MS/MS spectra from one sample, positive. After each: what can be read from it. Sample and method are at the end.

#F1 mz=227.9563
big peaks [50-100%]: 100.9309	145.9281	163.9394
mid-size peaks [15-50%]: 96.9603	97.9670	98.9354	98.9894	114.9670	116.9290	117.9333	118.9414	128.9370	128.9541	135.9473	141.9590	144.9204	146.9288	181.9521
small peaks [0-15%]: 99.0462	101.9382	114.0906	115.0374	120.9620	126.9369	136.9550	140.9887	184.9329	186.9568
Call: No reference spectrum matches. No formula scored well. Neutral losses: CH2O2 + H2O to 163.9394. RT 16.9 min.

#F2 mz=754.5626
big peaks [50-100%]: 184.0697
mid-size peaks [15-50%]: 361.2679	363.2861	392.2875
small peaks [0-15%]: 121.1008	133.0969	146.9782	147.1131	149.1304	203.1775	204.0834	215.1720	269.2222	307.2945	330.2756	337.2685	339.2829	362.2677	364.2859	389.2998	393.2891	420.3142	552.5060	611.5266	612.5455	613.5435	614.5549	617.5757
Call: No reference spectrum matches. No formula scored well. Neutral losses: C2H8NO4P to 613.5435. Small ions: 121.1008 C9H13+. RT 10.5 min.

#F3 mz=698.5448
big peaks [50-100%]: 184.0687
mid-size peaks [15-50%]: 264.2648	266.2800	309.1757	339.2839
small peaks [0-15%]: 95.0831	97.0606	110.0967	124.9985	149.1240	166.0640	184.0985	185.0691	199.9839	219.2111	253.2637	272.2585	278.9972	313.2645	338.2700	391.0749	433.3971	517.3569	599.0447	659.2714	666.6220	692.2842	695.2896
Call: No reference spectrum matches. No formula scored well. Small ions: 110.0967 C7H12N+. RT 11.2 min.

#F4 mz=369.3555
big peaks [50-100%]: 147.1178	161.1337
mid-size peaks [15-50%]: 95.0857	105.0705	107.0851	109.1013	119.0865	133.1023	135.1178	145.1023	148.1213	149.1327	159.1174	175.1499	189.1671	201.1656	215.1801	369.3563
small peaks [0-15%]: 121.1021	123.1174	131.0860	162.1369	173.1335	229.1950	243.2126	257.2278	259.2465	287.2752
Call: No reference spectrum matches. No formula scored well. Small ions: 149.1327 C11H17+, 131.0860 C10H11+, 109.1013 C8H13+, 107.0851 C8H11+, 105.0705 C8H9+, 95.0857 C7H11+. RT 12.1 min.

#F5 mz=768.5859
big peaks [50-100%]: 184.0728	709.5145
mid-size peaks [15-50%]: 146.9814	563.5396	710.5182	768.5874
small peaks [0-15%]: 111.1162	164.0078	165.0182	185.0762	239.2377	265.2582	279.2668	282.2776	361.2731	561.5145	564.5408	585.5151	586.5286	587.5238	605.5534	629.5413	707.5007	708.5038	711.5240	712.5381	725.5018	766.5684
Call: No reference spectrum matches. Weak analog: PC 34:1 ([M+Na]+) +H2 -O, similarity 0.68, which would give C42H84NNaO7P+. No formula scored well. Neutral losses: C3H9N to 709.5145. RT 11.2 min.

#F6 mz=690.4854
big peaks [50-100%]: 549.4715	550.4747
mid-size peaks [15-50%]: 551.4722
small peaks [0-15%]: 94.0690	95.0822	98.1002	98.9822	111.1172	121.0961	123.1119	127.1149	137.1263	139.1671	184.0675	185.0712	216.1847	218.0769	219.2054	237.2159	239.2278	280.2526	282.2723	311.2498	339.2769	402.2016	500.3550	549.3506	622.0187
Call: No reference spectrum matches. No formula scored well. Small ions: 121.0961 C4H13N2O2+, 111.1172 C8H15+. RT 11.8 min.

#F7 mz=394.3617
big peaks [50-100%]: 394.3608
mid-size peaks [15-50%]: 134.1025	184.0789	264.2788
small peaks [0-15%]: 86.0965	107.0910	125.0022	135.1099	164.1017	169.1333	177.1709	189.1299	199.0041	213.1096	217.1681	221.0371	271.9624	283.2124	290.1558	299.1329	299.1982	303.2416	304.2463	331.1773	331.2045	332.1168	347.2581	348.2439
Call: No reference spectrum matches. No formula scored well. Small ions: 169.1333 C9H17N2O+, 86.0965 C5H12N+. Commonly read as 86.0965 (leucine or isoleucine immonium), though other structures fit. RT 12.9 min.

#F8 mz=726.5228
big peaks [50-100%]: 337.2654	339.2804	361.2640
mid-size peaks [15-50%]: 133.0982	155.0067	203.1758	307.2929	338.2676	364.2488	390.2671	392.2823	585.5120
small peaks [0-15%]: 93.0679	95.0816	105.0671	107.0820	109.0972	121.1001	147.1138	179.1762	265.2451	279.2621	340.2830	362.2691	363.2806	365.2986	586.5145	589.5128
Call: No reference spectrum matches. No formula scored well. Small ions: 121.1001 C9H13+. RT 12.5 min.

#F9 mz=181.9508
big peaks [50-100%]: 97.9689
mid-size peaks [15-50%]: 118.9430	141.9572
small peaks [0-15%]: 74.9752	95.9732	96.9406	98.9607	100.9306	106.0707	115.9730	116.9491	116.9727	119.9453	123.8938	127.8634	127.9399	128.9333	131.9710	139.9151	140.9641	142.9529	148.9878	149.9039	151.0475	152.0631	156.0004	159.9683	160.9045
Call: Likely inorganic or metal-containing ion. This scan alone may not settle the call. RT 16.7 min.

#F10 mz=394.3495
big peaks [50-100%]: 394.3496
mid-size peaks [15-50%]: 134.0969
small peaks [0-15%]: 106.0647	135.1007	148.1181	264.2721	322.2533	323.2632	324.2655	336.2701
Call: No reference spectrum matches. Candidate ion formulas, none certain: C25H48NS+ 0.17. Small ions: 134.0969 C9H12N+, 106.0647 C7H8N+. RT 12.3 min.

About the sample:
Species: Homo sapiens
Instrument: maXis
Material: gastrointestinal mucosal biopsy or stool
Method: organic extract, maXis
Data set: Human dataset
